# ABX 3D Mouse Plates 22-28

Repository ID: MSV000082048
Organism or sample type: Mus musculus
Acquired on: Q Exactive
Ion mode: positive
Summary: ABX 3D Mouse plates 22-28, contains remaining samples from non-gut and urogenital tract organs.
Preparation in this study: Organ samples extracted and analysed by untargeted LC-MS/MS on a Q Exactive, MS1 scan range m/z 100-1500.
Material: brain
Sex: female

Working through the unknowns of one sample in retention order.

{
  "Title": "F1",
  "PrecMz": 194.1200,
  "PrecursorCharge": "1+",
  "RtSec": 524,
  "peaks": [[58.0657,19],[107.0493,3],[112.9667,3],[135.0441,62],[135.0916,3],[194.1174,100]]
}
Likely formula C11H15NO2 ([M+H]+, ion C11H16NO2+).
Fragment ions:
  58.0657 = C3H8N+
  107.0493 = C7H7O+
  135.0441 = C8H7O2+
  194.1174 = precursor
Chance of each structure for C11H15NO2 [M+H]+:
  Butyl 4-aminobenzoate, CCCCOC(=O)c1ccc(N)cc1 (0.36)
  pentyl pyridine-4-carboxylate, CCCCCOC(=O)c1ccncc1 (0.04)
  not listed (0.60)

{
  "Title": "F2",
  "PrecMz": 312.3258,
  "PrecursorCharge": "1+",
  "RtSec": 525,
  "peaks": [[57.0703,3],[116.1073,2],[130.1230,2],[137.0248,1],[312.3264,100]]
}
Tentatively 2,6-dimethyl-4-tetradecylmorpholine, CCCCCCCCCCCCCCN1CC(C)OC(C)C1 or a related isomer (C20H41NO, [M+H]+).
Fragment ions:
  57.0703 = C4H9+
  116.1073 = C6H14NO+
  130.1230 = C7H16NO+
  312.3264 = precursor
Chance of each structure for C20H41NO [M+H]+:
  2,6-dimethyl-4-tetradecylmorpholine, CCCCCCCCCCCCCCN1CC(C)OC(C)C1 (0.66)
  not listed (0.34)

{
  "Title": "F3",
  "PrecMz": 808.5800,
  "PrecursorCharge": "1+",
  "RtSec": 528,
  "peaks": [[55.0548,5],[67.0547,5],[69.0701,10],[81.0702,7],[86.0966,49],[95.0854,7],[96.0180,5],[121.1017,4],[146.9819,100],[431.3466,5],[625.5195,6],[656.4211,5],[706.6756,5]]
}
Likely formula C44H84NO8P ([M+Na]+, ion C44H84NNaO8P+). Likely class: Glycerophospholipids.
Fragment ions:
  55.0548 = C4H7+
  67.0547 = C5H7+
  69.0701 = C5H9+
  81.0702 = C6H9+
  86.0966 = C5H12N+
  95.0854 = C7H11+
  121.1017 = C9H13+
  146.9819 = C2H5NaO4P+

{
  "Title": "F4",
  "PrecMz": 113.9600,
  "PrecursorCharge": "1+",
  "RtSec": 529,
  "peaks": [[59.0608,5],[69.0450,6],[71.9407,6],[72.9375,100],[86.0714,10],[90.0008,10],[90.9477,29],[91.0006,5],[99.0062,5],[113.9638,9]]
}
Likely inorganic or metal-containing ion. This scan alone may not settle the call.

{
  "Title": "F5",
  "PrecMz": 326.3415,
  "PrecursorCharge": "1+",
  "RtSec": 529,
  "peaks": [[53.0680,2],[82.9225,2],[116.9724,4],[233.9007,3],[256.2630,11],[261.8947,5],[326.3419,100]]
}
Tentatively N-hexylpentadecanamide, CCCCCCCCCCCCCCC(=O)NCCCCCC or a related isomer (C21H43NO, [M+H]+).

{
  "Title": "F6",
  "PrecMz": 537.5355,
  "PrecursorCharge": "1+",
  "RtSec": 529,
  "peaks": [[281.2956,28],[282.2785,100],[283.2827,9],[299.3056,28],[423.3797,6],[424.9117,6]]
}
Tentatively N-[2-(hexadecanoylamino)ethyl]hexadecanamide, CCCCCCCCCCCCCCCC(=O)NCCNC(=O)CCCCCCCCCCCCCCC or a related isomer (C34H68N2O2, [M+H]+).
Fragment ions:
  281.2956 = C18H37N2+
  282.2785 = C18H36NO+
  299.3056 = C18H39N2O+
Chance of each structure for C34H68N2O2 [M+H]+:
  N-[2-(hexadecanoylamino)ethyl]hexadecanamide, CCCCCCCCCCCCCCCC(=O)NCCNC(=O)CCCCCCCCCCCCCCC (0.68)
  not listed (0.32)

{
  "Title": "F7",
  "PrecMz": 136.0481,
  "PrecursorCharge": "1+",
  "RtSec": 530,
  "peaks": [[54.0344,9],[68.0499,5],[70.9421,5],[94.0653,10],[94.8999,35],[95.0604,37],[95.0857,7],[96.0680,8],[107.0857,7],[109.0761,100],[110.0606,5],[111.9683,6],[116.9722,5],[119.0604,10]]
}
Best ion formula, uncertain: C4H7N3NaO+. Another ion of the same compound would help confirm this.

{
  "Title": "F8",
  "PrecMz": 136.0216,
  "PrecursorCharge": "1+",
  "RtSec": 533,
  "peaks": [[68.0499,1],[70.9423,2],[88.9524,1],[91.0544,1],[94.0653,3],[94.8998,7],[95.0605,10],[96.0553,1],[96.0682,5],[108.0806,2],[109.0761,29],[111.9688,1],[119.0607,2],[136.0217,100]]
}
Best ion formula, uncertain: C7H6NS+. The call may need more than this one scan.

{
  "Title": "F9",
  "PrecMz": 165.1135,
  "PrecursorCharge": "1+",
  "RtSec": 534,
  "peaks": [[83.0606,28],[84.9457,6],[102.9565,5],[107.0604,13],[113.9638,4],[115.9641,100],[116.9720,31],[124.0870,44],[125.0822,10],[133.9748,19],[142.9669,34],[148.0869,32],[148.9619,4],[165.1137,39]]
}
Best ion formula, uncertain: C8H13N4+. Some main peaks are unassigned, so the spectrum may be mixed.

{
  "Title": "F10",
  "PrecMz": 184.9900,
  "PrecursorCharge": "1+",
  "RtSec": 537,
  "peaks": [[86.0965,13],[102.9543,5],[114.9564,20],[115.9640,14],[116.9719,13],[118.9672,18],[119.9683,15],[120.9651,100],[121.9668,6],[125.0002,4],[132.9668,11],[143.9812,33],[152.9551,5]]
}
Likely inorganic or metal-containing ion.

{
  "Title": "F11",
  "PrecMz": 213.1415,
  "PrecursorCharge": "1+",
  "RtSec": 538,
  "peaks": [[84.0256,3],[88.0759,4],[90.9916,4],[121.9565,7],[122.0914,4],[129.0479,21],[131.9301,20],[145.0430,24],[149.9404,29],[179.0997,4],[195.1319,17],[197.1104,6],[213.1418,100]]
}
Neutral losses: H2O to 195.1319.

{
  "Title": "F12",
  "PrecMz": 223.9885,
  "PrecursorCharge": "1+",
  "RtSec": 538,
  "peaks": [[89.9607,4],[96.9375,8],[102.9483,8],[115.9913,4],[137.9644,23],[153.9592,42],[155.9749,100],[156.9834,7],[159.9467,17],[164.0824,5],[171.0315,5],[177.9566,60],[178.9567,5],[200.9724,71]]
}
Likely inorganic or metal-containing ion.

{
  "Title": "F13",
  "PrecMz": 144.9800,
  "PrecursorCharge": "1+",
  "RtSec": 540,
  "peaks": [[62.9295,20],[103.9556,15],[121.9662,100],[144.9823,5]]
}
Likely inorganic or metal-containing ion. This scan alone may not settle the call.

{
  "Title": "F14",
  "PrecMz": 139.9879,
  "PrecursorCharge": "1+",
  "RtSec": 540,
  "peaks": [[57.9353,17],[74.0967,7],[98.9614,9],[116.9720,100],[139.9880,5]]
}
Probably not a sample metabolite as such: nickel adduct ion, NiC4H6N2+.

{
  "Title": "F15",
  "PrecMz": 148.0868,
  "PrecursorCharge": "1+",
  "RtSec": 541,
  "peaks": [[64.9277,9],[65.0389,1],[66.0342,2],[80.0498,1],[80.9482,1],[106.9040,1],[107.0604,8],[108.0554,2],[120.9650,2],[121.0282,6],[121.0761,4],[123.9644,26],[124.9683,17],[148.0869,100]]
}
Best ion formula, uncertain: C8H10N3+.
